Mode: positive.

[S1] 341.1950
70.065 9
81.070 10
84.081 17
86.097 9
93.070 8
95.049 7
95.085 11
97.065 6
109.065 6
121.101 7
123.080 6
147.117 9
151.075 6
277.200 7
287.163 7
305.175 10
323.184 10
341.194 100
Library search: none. No formula scored well. Neutral losses: H2O to 323.184, 2 H2O to 305.175, 3 H2O to 287.163. Low-mass fragments fit 147.117 C11H15+, 95.085 C7H11+, 93.070 C7H9+, 86.097 C5H12N+, 84.081 C5H10N+, 81.070 C6H9+, 70.065 C4H8N+. Commonly read as 86.097 (leucine or isoleucine immonium), 84.081 (lysine or pipecolate immonium), 70.065 (proline immonium), though other structures fit. tR 2.7 min.

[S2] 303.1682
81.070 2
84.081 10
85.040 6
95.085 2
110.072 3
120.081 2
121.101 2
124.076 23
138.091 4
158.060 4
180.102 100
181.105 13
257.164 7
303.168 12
Tentative composition C17H23N2O3+. (p = 0.53). tR 2.7 min.

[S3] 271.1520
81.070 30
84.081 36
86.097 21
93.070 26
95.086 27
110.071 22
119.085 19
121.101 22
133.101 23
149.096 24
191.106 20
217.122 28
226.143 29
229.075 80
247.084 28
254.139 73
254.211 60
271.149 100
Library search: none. No formula scored well. Neutral losses: 3 H2O to 217.122. Low-mass fragments fit 119.085 C9H11+, 95.086 C7H11+, 93.070 C7H9+, 86.097 C5H12N+, 84.081 C5H10N+, 81.070 C6H9+. Commonly read as 86.097 (leucine or isoleucine immonium), 84.081 (lysine or pipecolate immonium), though other structures fit. tR 2.7 min.

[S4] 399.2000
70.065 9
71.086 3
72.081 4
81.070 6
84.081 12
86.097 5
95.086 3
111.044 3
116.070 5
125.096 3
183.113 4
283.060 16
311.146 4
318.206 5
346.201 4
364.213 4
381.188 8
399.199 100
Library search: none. No formula scored well. Neutral losses: H2O to 381.188. Low-mass fragments fit 116.070 C5H10NO2+, 95.086 C7H11+, 86.097 C5H12N+, 84.081 C5H10N+, 81.070 C6H9+, 72.081 C4H10N+, 71.086 C5H11+, 70.065 C4H8N+. Commonly read as 86.097 (leucine or isoleucine immonium), 84.081 (lysine or pipecolate immonium), 70.065 (proline immonium), though other structures fit. tR 2.8 min.

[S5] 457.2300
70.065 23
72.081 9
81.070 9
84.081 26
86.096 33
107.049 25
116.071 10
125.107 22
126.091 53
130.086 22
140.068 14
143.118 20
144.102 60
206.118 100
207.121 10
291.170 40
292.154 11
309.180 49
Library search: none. No formula scored well. Low-mass fragments fit 125.107 C7H13N2+, 116.071 C5H10NO2+, 86.096 C5H12N+, 84.081 C5H10N+, 81.070 C6H9+, 72.081 C4H10N+, 70.065 C4H8N+. Commonly read as 86.096 (leucine or isoleucine immonium), 84.081 (lysine or pipecolate immonium), 70.065 (proline immonium), though other structures fit. tR 2.8 min.

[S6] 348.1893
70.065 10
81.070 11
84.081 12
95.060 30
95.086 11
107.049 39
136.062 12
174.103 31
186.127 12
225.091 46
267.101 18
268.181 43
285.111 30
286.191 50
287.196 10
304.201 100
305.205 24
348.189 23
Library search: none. No formula scored well. Neutral losses: CO2 to 304.201. Low-mass fragments fit 95.086 C7H11+, 95.060 C5H7N2+, 84.081 C5H10N+, 81.070 C6H9+, 70.065 C4H8N+. tR 2.7 min.

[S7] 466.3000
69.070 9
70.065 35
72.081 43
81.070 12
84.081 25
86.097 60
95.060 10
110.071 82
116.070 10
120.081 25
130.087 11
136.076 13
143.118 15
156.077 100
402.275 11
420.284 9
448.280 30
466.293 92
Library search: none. Formula candidates: C23H40N5O5+ 0.12. Low-mass fragments fit 130.087 C6H12NO2+, 120.081 C8H10N+, 116.070 C5H10NO2+, 86.097 C5H12N+, 84.081 C5H10N+, 81.070 C6H9+, 72.081 C4H10N+, 70.065 C4H8N+. Commonly read as 120.081 (phenylalanine immonium), 86.097 (leucine or isoleucine immonium), 84.081 (lysine or pipecolate immonium), though other structures fit. tR 2.7 min.

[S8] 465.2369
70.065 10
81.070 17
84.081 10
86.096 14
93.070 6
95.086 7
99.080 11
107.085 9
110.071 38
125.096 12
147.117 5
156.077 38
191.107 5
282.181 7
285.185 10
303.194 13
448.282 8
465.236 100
C25H34N2NaO5+; most likely C25H34N2O5 as [M+Na]+. No structure assigned. Another ion of the same compound would help confirm this. (p = 0.74). tR 2.8 min.

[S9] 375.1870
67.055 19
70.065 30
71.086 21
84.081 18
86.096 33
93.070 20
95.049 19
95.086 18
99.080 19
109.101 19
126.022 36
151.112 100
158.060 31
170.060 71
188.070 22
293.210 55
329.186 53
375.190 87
Tentative composition C15H27N4O7+. This spectrum alone may not be enough to confirm it. (p = 0.53). tR 2.7 min.

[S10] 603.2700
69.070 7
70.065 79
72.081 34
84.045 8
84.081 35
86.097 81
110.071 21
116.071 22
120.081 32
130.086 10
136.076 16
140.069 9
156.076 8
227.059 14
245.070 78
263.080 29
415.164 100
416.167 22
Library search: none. No formula scored well. Low-mass fragments fit 156.076 C6H10N3O2+, 120.081 C8H10N+, 116.071 C5H10NO2+, 110.071 C5H8N3+, 86.097 C5H12N+, 84.081 C5H10N+, 72.081 C4H10N+, 70.065 C4H8N+. Commonly read as 120.081 (phenylalanine immonium), 110.071 (histidine immonium), 86.097 (leucine or isoleucine immonium), though other structures fit. tR 2.8 min.

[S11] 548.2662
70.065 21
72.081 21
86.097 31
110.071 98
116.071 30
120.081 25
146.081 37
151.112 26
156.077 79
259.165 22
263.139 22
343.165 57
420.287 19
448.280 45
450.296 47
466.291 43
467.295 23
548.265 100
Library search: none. No formula scored well. Low-mass fragments fit 146.081 C6H12NO3+, 120.081 C8H10N+, 116.071 C5H10NO2+, 86.097 C5H12N+, 72.081 C4H10N+, 70.065 C4H8N+. Commonly read as 120.081 (phenylalanine immonium), 86.097 (leucine or isoleucine immonium), 70.065 (proline immonium), though other structures fit. tR 2.8 min.

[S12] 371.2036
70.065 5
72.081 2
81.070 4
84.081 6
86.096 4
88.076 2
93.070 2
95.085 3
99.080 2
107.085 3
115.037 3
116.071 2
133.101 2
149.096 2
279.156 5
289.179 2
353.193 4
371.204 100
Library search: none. No formula scored well. Neutral losses: H2O to 353.193. Low-mass fragments fit 116.071 C5H10NO2+, 107.085 C8H11+, 95.085 C7H11+, 86.096 C5H12N+, 84.081 C5H10N+, 81.070 C6H9+, 72.081 C4H10N+, 70.065 C4H8N+. Commonly read as 86.096 (leucine or isoleucine immonium), 84.081 (lysine or pipecolate immonium), 70.065 (proline immonium), though other structures fit. tR 2.8 min.

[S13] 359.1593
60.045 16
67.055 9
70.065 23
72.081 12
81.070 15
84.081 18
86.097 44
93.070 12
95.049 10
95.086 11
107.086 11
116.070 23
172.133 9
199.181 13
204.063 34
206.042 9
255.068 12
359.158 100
C17H24N2NaO5+; most likely C17H24N2O5 as [M+Na]+. No structure assigned. A better scan would help confirm this. (p = 0.71). tR 2.7 min.

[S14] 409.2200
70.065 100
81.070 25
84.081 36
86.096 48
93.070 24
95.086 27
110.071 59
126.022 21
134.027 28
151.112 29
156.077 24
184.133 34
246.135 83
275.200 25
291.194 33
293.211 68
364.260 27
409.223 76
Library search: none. No formula scored well. Low-mass fragments fit 95.086 C7H11+, 93.070 C7H9+, 86.096 C5H12N+, 84.081 C5H10N+, 81.070 C6H9+, 70.065 C4H8N+. Commonly read as 86.096 (leucine or isoleucine immonium), 84.081 (lysine or pipecolate immonium), 70.065 (proline immonium), though other structures fit. tR 2.7 min.

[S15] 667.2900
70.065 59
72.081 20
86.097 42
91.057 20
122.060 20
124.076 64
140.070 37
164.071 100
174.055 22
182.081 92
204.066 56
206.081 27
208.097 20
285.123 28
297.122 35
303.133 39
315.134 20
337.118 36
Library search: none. Formula candidates: C28H47N2O16+ 0.11. Low-mass fragments fit 86.097 C5H12N+, 72.081 C4H10N+, 70.065 C4H8N+. Commonly read as 86.097 (leucine or isoleucine immonium), 70.065 (proline immonium), though other structures fit. tR 2.7 min.

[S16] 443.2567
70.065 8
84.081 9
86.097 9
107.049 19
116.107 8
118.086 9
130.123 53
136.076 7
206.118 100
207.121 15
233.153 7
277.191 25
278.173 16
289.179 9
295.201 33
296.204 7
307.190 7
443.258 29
C25H35N2O5+; most likely C25H34N2O5 as [M+H]+. No structure assigned. (p = 0.79). tR 2.8 min.
Candidates for C25H34N2O5 [M+H]+, with the chance of each: O=C(CCc1ccc(O)cc1)NCCCN(CCCCO)C(=O)CCc1ccc(O)cc1 (in silico): 0.18; other: 0.82

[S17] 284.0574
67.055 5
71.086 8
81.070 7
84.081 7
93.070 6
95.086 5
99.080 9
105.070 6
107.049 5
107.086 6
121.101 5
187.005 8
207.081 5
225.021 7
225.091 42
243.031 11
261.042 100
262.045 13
Likely iron adduct ion: FeC11H18NO4+. (p = 0.51). tR 2.7 min.

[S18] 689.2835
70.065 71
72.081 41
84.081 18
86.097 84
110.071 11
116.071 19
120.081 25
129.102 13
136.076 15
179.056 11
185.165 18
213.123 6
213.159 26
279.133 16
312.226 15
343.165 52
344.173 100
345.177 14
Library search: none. No formula scored well. Low-mass fragments fit 120.081 C8H10N+, 116.071 C5H10NO2+, 86.097 C5H12N+, 84.081 C5H10N+, 72.081 C4H10N+, 70.065 C4H8N+. Commonly read as 120.081 (phenylalanine immonium), 86.097 (leucine or isoleucine immonium), 84.081 (lysine or pipecolate immonium), though other structures fit. tR 2.7 min.

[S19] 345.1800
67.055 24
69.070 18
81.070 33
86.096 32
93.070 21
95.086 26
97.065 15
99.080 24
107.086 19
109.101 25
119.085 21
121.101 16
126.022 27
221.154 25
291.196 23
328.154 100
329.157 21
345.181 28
Tentative composition C19H25N2O4+. This spectrum alone may not be enough to confirm it. (p = 0.71). tR 2.7 min.

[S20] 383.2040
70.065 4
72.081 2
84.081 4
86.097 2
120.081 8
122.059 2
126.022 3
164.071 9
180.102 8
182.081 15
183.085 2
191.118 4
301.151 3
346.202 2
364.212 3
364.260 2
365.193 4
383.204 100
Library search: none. No formula scored well. Neutral losses: H2O to 365.193. Low-mass fragments fit 120.081 C8H10N+, 86.097 C5H12N+, 84.081 C5H10N+, 72.081 C4H10N+, 70.065 C4H8N+. Commonly read as 120.081 (phenylalanine immonium), 86.097 (leucine or isoleucine immonium), 84.081 (lysine or pipecolate immonium), though other structures fit. tR 2.7 min.

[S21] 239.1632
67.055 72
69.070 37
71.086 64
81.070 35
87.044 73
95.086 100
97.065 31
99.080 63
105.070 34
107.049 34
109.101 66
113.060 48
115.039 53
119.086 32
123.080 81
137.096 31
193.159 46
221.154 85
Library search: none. No formula scored well. Neutral losses: H2O to 221.154, CH2O2 to 193.159. Low-mass fragments fit 115.039 C5H7O3+, 109.101 C8H13+, 95.086 C7H11+, 87.044 C4H7O2+, 81.070 C6H9+, 71.086 C5H11+, 69.070 C5H9+, 67.055 C5H7+. tR 2.8 min.

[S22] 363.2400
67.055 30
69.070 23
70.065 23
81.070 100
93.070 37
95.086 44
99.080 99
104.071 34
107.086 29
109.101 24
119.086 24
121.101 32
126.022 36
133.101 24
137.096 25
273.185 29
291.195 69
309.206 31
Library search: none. No formula scored well. Low-mass fragments fit 119.086 C9H11+, 109.101 C8H13+, 107.086 C8H11+, 104.071 C4H10NO2+, 95.086 C7H11+, 93.070 C7H9+, 81.070 C6H9+, 67.055 C5H7+. tR 2.7 min.

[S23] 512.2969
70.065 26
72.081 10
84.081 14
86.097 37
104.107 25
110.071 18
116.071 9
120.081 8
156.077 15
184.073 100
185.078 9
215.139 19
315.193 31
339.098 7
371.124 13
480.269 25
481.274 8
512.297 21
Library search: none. Formula candidates: C25H42N3O8+ 0.10. Neutral losses: CH4O to 480.269. Low-mass fragments fit 120.081 C8H10N+, 116.071 C5H10NO2+, 104.107 C5H14NO+, 86.097 C5H12N+, 84.081 C5H10N+, 72.081 C4H10N+, 70.065 C4H8N+. Commonly read as 104.107 (choline), 70.065 (proline immonium), though other structures fit. tR 2.7 min.

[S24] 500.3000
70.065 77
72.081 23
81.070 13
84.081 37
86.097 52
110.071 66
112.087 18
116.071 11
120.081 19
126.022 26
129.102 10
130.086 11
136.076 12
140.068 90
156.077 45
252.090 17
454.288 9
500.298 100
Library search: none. No formula scored well. Low-mass fragments fit 120.081 C8H10N+, 116.071 C5H10NO2+, 86.097 C5H12N+, 84.081 C5H10N+, 81.070 C6H9+, 72.081 C4H10N+, 70.065 C4H8N+. Commonly read as 120.081 (phenylalanine immonium), 86.097 (leucine or isoleucine immonium), 84.081 (lysine or pipecolate immonium), though other structures fit. tR 2.7 min.

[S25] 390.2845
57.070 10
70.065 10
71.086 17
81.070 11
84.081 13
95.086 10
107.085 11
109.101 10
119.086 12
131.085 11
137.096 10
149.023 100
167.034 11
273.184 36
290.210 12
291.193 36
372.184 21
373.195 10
Tentative composition C20H40NO6+. A better scan would help confirm this. (p = 0.77). tR 2.8 min.

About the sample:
Organism or sample type: Mus musculus
Mass spectrometer: Q Exactive
Preparation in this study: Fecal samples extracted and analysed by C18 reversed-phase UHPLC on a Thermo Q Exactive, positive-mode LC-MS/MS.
Method: C18 RP UHPLC, Q Exactive, positive mode
Medium: regular chow diet
Strain: C57BL/6N
Treatment: sleep disruption
Latitude and longitude as deposited: 42.06 N, 87.67 W
Material: feces
Time: before sleep disruption
Project: ONR MouseStudy
Keywords: Sleep Disruption
MassIVE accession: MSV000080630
